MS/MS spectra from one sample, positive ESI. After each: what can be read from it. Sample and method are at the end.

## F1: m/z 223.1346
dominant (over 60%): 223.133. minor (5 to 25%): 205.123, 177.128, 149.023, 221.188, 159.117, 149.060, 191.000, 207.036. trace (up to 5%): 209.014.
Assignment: Best ion formula, uncertain: C13H19O3+. RT = 5.7 min

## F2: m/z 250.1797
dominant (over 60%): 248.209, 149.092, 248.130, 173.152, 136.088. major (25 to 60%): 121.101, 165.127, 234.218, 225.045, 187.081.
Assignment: Best ion formula, uncertain: C15H24NO2+. RT = 5.8 min

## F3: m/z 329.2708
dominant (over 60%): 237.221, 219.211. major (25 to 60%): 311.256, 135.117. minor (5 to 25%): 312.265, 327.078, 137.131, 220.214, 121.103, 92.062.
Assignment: Probably MG 16:1, C19H36O4, as [M+H]+. RT = 7.4 min.
Fragment ions: 121.103 C9H13+ | 135.117 C10H15+ | 137.131 C10H17+ | 219.211 C16H27+ | 237.221 C16H29O+ (loss of C3H8O3) | 311.256 C19H35O3+ (loss of H2O)

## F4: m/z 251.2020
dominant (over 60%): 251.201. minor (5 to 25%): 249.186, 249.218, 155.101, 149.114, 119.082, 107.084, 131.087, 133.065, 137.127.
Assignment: Best ion formula, uncertain: C16H27O2+. RT = 8.1 min

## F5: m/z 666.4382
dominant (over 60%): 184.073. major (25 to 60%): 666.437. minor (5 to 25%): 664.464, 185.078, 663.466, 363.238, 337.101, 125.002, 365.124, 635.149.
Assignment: Probably PC 25:1;O2, C33H64NO10P, as [M+H]+. RT = 8.3 min.
Fragment ions: 184.073 C5H15NO4P+ | 363.238 C18H35O7+ | 666.437 C33H65NO10P+ (precursor)

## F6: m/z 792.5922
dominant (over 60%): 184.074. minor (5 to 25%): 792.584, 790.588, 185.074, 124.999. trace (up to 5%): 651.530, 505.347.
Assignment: Ion C46H83NO7P+, likely [M+H]+ of C46H82NO7P; structure open. Likely class: Glycerophospholipids. RT = 8.5 min.
Fragment ions: 124.999 C2H6O4P+ | 792.584 C46H83NO7P+ (precursor)

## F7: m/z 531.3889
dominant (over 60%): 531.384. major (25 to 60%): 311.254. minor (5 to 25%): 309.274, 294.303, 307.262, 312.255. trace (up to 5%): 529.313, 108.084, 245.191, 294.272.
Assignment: Ion C27H56NaO8+, likely [M+Na]+ of C27H56O8; structure open. Another ion of the same compound would help confirm this. RT = 8.6 min.
Fragment ions: 245.191 C17H25O+ | 307.262 C18H36NaO2+ | 309.274 C18H38NaO2+ | 311.254 C17H36NaO3+ | 531.384 C27H56NaO8+ (precursor)

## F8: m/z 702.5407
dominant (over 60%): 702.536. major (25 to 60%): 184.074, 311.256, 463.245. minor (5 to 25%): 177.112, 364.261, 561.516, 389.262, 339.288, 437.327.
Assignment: Best ion formula, uncertain: C39H77NO7P+. RT = 8.6 min.
Fragment ions: 311.256 C19H35O3+ | 339.288 C21H39O3+ | 702.536 C39H77NO7P+ (precursor)

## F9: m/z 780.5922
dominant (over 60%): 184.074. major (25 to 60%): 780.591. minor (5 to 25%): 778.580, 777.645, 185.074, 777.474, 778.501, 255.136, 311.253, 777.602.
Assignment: Best ion formula, uncertain: C45H83NO7P+. RT = 8.7 min

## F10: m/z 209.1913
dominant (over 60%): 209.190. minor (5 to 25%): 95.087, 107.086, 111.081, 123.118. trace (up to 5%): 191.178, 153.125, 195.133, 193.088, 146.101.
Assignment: Best ion formula, uncertain: C14H25O+. RT = 8.7 min

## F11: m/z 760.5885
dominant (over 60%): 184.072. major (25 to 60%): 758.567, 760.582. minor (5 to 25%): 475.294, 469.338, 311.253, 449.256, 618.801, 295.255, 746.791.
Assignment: Ion C42H83NO8P+, likely [M+H]+ of C42H82NO8P; structure open. RT = 8.7 min.
Fragment ions: 184.072 C5H15NO4P+ | 760.582 C42H83NO8P+ (precursor)

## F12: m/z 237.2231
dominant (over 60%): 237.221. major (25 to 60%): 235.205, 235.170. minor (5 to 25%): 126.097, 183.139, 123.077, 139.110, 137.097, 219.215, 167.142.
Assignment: Best ion formula, uncertain: C16H29O+. RT = 8.7 min

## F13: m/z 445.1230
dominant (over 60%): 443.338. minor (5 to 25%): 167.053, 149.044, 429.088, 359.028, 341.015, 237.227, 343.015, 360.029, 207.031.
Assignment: Best ion formula, uncertain: C23H20F3N2O2S+. Another ion of the same compound would help confirm this. RT = 8.8 min

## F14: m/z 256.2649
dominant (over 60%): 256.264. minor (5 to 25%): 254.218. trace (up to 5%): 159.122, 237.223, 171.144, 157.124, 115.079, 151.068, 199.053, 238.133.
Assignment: Best ion formula, uncertain: C16H34NO+. This scan alone may not settle the call. RT = 9.0 min

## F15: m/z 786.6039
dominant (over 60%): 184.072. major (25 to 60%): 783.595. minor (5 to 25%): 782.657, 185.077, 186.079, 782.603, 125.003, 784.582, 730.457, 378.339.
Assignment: Best ion formula, uncertain: C44H85NO8P+. Likely class: Glycerophospholipids. RT = 9.1 min.
Fragment ions: 184.072 C5H15NO4P+ | 378.339 C24H44NO2+

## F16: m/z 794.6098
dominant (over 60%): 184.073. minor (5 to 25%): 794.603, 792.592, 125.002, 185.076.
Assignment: Best ion formula, uncertain: C46H85NO7P+. Likely class: Glycerophospholipids. RT = 9.1 min.
Fragment ions: 125.002 C2H6O4P+ | 184.073 C5H15NO4P+ | 794.603 C46H85NO7P+ (precursor)

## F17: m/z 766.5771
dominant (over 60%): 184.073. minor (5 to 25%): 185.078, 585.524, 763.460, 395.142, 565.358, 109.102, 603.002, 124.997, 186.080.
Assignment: Best ion formula, uncertain: C44H81NO7P+. Likely class: Glycerophospholipids. RT = 9.4 min.
Fragment ions: 109.102 C8H13+ | 184.073 C5H15NO4P+ | 585.524 C39H69O3+

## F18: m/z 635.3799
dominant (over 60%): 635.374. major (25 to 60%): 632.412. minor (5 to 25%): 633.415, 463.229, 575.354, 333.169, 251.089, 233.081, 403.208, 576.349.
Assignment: Best ion formula, uncertain: C33H56NaO10+. This scan alone may not settle the call. RT = 9.6 min

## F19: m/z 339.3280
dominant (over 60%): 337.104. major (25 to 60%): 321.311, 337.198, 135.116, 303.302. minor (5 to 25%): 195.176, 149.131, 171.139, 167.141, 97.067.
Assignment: Best ion formula, uncertain: C22H43O2+. RT = 9.6 min

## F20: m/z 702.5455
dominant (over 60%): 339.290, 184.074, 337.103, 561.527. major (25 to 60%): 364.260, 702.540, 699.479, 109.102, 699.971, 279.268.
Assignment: Best ion formula, uncertain: C39H77NO7P+. Likely class: Glycerophospholipids. RT = 9.8 min.
Fragment ions: 109.102 C8H13+ | 279.268 C19H35O+ | 339.290 C21H39O3+ | 561.527 C37H69O3+ | 702.540 C39H77NO7P+ (precursor)

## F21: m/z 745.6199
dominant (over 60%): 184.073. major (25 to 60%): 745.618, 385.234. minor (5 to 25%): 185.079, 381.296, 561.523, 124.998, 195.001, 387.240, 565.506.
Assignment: Probably SM 37:1;O2, C42H85N2O6P, as [M+H]+. RT = 9.9 min.
Fragment ions: 124.998 C4HN2O3+ | 184.073 C5H15NO4P+ | 745.618 C42H86N2O6P+ (precursor)

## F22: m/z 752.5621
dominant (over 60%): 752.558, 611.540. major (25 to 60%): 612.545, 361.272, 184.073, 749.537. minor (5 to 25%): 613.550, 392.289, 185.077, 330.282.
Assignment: Best ion formula, uncertain: C43H79NO7P+. Likely class: Glycerophospholipids. RT = 9.9 min.
Fragment ions: 184.073 C5H15NO4P+ | 330.282 C22H36NO+ | 361.272 C23H37O3+ | 392.289 C20H43NO4P+ | 611.540 C41H71O3+ | 612.545 C37H75NO3P+ | 752.558 C43H79NO7P+ (precursor)

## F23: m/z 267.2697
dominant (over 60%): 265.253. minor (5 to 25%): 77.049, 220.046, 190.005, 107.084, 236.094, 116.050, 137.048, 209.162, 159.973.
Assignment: Best ion formula, uncertain: C18H35O+. RT = 9.9 min

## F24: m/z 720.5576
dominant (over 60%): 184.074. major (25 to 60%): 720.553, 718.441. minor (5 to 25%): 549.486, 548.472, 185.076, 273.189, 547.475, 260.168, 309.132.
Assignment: Probably PC 31:0, C39H78NO8P, as [M+H]+. RT = 10.0 min.
Fragment ions: 549.486 C35H65O4+ | 720.553 C39H79NO8P+ (precursor)

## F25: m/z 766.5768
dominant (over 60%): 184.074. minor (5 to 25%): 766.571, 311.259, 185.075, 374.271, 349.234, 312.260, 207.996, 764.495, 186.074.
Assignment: Best ion formula, uncertain: C44H81NO7P+. Likely class: Glycerophospholipids. RT = 10.1 min.
Fragment ions: 186.074 C8H12NO4+ | 311.259 C19H35O3+ | 349.234 C21H33O4+ | 374.271 C23H36NO3+ | 766.571 C44H81NO7P+ (precursor)

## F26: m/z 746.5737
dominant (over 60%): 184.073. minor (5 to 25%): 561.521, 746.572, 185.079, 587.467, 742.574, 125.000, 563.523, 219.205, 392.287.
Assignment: Ion C41H81NO8P+, likely [M+H]+ of C41H80NO8P; structure open. Likely class: Glycerophospholipids. RT = 10.1 min.
Fragment ions: 125.000 C2H6O4P+ | 184.073 C5H15NO4P+ | 746.572 C41H81NO8P+ (precursor)

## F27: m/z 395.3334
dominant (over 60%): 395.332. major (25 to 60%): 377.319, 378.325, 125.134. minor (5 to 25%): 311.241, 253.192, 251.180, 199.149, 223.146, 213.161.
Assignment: Best ion formula, uncertain: C28H43O+. Another ion of the same compound would help confirm this. RT = 10.2 min.
Fragment ions: 125.134 C9H17+ | 199.149 C15H19+ | 223.146 C17H19+ | 251.180 C19H23+ | 377.319 C28H41+ (loss of H2O) | 395.332 C28H43O+ (precursor)

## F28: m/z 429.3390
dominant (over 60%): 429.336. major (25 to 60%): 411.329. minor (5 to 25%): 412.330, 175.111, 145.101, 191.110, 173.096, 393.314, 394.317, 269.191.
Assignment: Best ion formula, uncertain: C28H45O3+. RT = 10.2 min.
Fragment ions: 145.101 C11H13+ | 173.096 C12H13O+ | 175.111 C12H15O+ | 269.191 C19H25O+ | 393.314 C28H41O+ (loss of 2 H2O) | 411.329 C28H43O2+ (loss of H2O) | 429.336 C28H45O3+ (precursor)

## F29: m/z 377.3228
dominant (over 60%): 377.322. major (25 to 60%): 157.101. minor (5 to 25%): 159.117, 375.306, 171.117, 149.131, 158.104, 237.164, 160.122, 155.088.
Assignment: Best ion formula, uncertain: C28H41+. RT = 10.2 min.
Fragment ions: 149.131 C11H17+ | 157.101 C12H13+ | 159.117 C12H15+ | 171.117 C13H15+ | 237.164 C18H21+ | 377.322 C28H41+ (precursor)

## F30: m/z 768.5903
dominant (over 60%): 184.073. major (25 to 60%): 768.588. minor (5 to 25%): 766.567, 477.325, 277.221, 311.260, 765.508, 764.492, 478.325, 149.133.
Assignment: Best ion formula, uncertain: C44H83NO7P+. Likely class: Glycerophospholipids. RT = 10.3 min.
Fragment ions: 149.133 C11H17+ | 184.073 C5H15NO4P+ | 311.260 C19H35O3+ | 478.325 C24H49NO6P+ | 768.588 C44H83NO7P+ (precursor)

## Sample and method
Species: Cyanobacteria
Instrument: maXis
Study design: A crude extract library of field-collected marine cyanobacteria from Panama and the Red Sea, profiled by LC-MS/MS for natural product discovery. Each run is a different field collection, with no designed comparison between groups.
Preparation in this study: Crude extracts of field-collected cyanobacteria analysed by LC-MS/MS on a Bruker maXis instrument.
This injection: method: maXis LC-MS/MS; material: field-collected marine cyanobacteria crude extract
Project: Marine Cyanobacteria of Panamanian and Red Sea Origin
Repository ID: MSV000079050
